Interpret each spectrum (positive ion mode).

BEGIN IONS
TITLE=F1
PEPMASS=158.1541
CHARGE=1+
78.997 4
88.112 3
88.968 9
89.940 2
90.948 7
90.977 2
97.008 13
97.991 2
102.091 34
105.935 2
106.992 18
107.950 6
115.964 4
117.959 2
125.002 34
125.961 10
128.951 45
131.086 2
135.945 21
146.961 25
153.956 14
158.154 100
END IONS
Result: Ion formula probably C9H20NO+. Some main peaks are unassigned, so the spectrum may be mixed. Elutes at 1.1 min.

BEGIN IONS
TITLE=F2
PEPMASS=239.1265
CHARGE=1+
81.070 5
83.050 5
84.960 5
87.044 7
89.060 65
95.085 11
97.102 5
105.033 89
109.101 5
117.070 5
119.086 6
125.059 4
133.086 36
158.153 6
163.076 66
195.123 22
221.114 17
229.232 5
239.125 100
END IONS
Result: Ion formula probably C11H20NaO4+. A better scan would help confirm this. Elutes at 1.1 min.
Peaks:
81.070 C6H9+ loss of C5H11NaO4
83.050 C5H7O+ loss of C6H13NaO3
87.044 C4H7O2+ loss of C7H13NaO2
89.060 C4H9O2+ loss of C7H11NaO2
95.085 C7H11+ loss of C4H9NaO4
97.102 C7H13+ loss of C4H7NaO4
105.033 C7H5O+ loss of C4H15NaO3
109.101 C8H13+ loss of C3H7NaO4
117.070 C9H9+ loss of C2H11NaO4
119.086 C9H11+ loss of C2H9NaO4
125.059 C7H9O2+ loss of C4H11NaO2
133.086 C6H13O3+ loss of C5H7NaO
221.114 C11H18NaO3+ loss of H2O
239.125 C11H20NaO4+ (precursor)

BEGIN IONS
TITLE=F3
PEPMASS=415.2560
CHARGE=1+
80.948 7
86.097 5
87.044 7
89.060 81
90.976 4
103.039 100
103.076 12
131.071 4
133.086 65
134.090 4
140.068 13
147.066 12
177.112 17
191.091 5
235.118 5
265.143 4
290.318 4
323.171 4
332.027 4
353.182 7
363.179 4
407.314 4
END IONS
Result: Likely Nonaethylene glycol, OCCOCCOCCOCCOCCOCCOCCOCCOCCO or a close isomer (C18H38O10, [M+H]+). Likely class: Organooxygen compounds. Elutes at 1.1 min.
Peaks:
87.044 C4H7O2+
89.060 C4H9O2+
103.039 C4H7O3+
103.076 C5H11O2+
133.086 C6H13O3+
147.066 C6H11O4+
177.112 C8H17O4+
191.091 C8H15O5+
353.182 C15H29O9+ loss of C3H10O
Possible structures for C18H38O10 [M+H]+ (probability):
Nonaethylene glycol, OCCOCCOCCOCCOCCOCCOCCOCCOCCO 0.39
other 0.61

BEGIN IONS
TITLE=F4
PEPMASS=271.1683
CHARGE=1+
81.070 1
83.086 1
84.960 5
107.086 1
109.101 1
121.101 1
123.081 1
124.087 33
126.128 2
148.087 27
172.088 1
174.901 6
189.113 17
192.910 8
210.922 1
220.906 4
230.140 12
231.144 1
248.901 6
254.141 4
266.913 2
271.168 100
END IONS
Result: Ion formula probably C18H23O2+. The call may need more than this one scan. Elutes at 1.2 min.

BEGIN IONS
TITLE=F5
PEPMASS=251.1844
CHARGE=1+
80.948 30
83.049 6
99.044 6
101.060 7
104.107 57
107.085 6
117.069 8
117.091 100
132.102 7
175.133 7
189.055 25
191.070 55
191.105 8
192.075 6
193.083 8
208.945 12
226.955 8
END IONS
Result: Ion formula probably C12H27O5+. Elutes at 1.2 min.

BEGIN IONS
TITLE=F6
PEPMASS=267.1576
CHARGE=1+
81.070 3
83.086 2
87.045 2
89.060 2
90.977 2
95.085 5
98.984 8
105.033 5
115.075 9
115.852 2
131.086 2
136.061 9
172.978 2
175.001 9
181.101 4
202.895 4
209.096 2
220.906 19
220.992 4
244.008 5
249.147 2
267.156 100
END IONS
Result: Mass differences fit H2O to 249.147. Elutes at 1.3 min.

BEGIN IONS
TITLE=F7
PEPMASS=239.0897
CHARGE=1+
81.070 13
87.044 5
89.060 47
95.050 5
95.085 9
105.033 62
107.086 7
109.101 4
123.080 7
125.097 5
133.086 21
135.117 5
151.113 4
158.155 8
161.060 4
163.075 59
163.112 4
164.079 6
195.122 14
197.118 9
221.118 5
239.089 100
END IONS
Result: Not annotated. Elutes at 1.3 min.

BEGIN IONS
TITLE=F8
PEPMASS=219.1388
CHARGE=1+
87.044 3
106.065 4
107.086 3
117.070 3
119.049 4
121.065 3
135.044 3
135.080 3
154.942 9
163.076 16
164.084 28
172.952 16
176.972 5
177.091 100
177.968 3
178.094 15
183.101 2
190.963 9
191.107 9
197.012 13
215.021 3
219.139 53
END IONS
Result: Ion formula probably C14H19O2+. Elutes at 1.3 min.
Peaks:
119.049 C8H7O+ loss of C6H12O
163.076 C10H11O2+ loss of C4H8
164.084 C10H12O2+•
177.091 C11H13O2+ loss of C3H6
191.107 C12H15O2+ loss of C2H4
219.139 C14H19O2+ (precursor)
Possible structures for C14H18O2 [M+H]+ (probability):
2,2,7,7-tetramethyl-3,6-dihydrofuro[3,2-g][1]benzofuran, CC1(C)Cc2ccc3c(c2O1)OC(C)(C)C3 0.16
2,2-dimethyl-7-(2-methylprop-2-enoxy)-3H-1-benzofuran, C=C(C)COc1cccc2c1OC(C)(C)C2 0.07
other 0.77

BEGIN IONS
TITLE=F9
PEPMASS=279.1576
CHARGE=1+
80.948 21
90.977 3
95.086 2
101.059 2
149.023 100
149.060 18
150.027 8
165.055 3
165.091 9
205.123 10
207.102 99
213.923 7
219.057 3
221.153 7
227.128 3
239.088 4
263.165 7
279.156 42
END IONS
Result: Ion formula probably C16H23O4+. Likely class: Benzene and substituted derivatives. Elutes at 1.3 min.
Peaks:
149.023 C8H5O3+ loss of C8H18O
149.060 C9H9O2+ loss of C7H14O2
165.091 C10H13O2+ loss of C6H10O2
205.123 C13H17O2+ loss of C3H6O2
207.102 C12H15O3+ loss of C4H8O
221.153 C14H21O2+ loss of C2H2O2
279.156 C16H23O4+ (precursor)

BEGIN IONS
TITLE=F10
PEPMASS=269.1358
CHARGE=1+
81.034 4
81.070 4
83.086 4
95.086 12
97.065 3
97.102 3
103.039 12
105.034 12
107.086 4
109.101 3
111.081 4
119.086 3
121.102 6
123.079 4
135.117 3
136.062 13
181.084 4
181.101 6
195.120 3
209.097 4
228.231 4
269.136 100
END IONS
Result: No confident match or formula. Elutes at 1.4 min.

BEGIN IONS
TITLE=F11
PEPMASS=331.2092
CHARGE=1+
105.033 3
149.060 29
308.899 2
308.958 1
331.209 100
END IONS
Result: Ion formula C15H32NaO6+; adduct and structure open. Another ion of the same compound would help confirm this. Elutes at 1.4 min.

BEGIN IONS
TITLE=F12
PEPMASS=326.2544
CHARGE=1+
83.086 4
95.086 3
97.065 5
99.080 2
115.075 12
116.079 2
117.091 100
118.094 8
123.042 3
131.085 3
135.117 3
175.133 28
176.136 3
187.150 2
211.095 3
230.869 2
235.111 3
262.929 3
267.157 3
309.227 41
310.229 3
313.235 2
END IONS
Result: [M+NH4]+ of C15H32O6; a weak lead is PPG (5), CC(O)COC(C)COC(C)COC(C)COC(C)CO or something close to it. Elutes at 1.4 min.
Peaks:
97.065 C6H9O+
115.075 C6H11O2+
117.091 C6H13O2+
175.133 C9H19O3+ loss of C6H17NO3
309.227 C15H33O6+ loss of NH3
Possible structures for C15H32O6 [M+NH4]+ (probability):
PPG (5), CC(O)COC(C)COC(C)COC(C)COC(C)CO 0.32
OCCCOCCCOCCCOCCCOCCCO 0.22
CC(O)COCC(C)OCC(C)OCC(C)OCC(C)O (in silico) 0.06
CC(O)COC(C)COCC(C)OCC(C)OCC(C)O 0.04
CC(O)COCC(C)OC(C)COCC(C)OC(C)CO 0.03
other 0.33

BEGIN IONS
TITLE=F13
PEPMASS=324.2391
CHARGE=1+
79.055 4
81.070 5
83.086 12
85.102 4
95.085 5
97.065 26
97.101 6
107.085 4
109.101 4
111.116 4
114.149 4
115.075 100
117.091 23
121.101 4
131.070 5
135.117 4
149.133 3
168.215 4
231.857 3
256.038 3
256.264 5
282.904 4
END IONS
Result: Ranked ion formulas (unconfirmed): C15H34NO6+ (score 0.31, explains 86%). Elutes at 1.4 min.

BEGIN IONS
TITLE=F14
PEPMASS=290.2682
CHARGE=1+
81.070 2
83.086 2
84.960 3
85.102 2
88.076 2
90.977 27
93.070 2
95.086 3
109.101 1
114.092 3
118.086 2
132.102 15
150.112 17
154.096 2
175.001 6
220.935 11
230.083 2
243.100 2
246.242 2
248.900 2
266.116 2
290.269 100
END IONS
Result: Ion formula probably C16H36NO3+. Elutes at 1.6 min.

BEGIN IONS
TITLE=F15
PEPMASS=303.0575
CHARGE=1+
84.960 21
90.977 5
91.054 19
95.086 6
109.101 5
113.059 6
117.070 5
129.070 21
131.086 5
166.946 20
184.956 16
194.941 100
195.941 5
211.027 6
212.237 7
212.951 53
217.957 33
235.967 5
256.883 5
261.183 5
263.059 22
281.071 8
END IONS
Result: Likely inorganic or metal-containing ion. Elutes at 1.6 min.

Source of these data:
Instrument: Q Exactive
Study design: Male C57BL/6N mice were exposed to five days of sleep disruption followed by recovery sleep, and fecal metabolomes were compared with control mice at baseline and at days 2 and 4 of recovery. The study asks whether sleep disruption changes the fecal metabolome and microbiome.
Sample metadata: run type: blank; method: C18 UHPLC, Q Exactive, positive mode
Title: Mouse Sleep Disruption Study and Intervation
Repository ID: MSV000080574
